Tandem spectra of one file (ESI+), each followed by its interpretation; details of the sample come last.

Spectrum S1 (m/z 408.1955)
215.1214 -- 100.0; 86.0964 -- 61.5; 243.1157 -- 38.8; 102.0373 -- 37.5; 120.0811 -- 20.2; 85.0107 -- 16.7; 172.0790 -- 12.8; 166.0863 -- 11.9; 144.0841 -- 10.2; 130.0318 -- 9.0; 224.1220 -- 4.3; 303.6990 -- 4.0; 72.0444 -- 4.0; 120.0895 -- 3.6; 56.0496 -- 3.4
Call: C20H30N3O4S+; most likely C20H29N3O4S as [M+H]+. No structure assigned. Retention 5.2 min.
Peaks: 243.1157: C11H19N2O2S+; 224.1220: C11H18N3S+; 215.1214: C10H19N2OS+; 172.0790: C8H14NOS+; 166.0863: C9H12NO2+; 144.0841: C7H14NS+; 130.0318: C5H8NOS+; 120.0811: C8H10N+; 102.0373: C4H8NS+; 86.0964: C5H12N+; 85.0107: C4H5S+; 72.0444: C3H6NO+

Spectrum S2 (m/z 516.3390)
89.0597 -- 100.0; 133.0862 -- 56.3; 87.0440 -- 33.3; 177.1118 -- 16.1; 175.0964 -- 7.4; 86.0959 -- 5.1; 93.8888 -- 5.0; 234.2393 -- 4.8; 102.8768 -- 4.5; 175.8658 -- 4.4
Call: Best ion formula, uncertain: C23H50NO11+. Retention 5.2 min.
Possible structures for C23H46O11 [M+NH4]+ (probability): C=CCOCCOCCOCCOCCOCCOCCOCCOCCOCCOCCO, p=15%; C=C(C)OCCOCCOCCOCCOCCOCCOCCOCCOCCOCCO (in silico), p=7%; something else, p=78%
Peaks: 177.1118: C8H17O4+; 175.0964: C8H15O4+; 133.0862: C6H13O3+; 89.0597: C4H9O2+; 87.0440: C4H7O2+

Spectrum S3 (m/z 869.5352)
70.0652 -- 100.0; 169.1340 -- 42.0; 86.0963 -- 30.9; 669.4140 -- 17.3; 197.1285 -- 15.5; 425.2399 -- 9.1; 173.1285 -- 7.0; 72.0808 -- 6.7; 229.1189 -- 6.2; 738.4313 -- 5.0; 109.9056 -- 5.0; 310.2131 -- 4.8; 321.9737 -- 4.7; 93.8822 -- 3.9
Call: Small ions: 173.1285 C8H17N2O2+, 169.1340 C9H17N2O+, 86.0963 C5H12N+, 72.0808 C4H10N+, 70.0652 C4H8N+. Possible markers: 86.0963 (leucine or isoleucine immonium), 70.0652 (proline immonium). Formula: undetermined. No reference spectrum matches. Retention 5.2 min.

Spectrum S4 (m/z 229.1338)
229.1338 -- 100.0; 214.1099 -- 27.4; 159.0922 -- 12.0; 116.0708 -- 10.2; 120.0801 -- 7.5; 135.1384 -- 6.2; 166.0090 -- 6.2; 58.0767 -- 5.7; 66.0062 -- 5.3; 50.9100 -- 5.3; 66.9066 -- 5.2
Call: C14H17N2O+; most likely C14H16N2O as [M+H]+. No structure assigned. Retention 5.6 min.
Possible structures for C14H16N2O [M+H]+ (probability): 7-methoxy-1,2,3,4-tetrahydroacridin-9-amine, COc1ccc2nc3c(c(N)c2c1)CCCC3, p=27%; 6-methoxy-1,2,3,4-tetrahydroacridin-9-amine, COc1ccc2c(N)c3c(nc2c1)CCCC3, p=5%; something else, p=68%
Peaks: 229.1338: C14H17N2O+ (precursor); 214.1099: C13H14N2O+•; 159.0922: C10H11N2+ (C4H6O lost); 120.0801: C8H10N+

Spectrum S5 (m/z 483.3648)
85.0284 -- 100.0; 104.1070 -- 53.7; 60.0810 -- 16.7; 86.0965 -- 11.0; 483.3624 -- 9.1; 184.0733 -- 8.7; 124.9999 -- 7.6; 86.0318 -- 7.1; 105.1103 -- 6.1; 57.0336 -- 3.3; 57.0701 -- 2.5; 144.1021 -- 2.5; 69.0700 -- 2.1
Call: A weak lead: LPC O-16:0, C24H52NO6P, [M+H]+. What was isolated is the M+1 isotope of that ion. Retention 7.8 min.

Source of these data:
Organism or sample type: Homo sapiens
MS platform: Q Exactive
Treatment: before Trikafta
Clinical group: cystic fibrosis
Project: Metabolome Dynamics after Trikafta Administration in Cystic Fibrosis
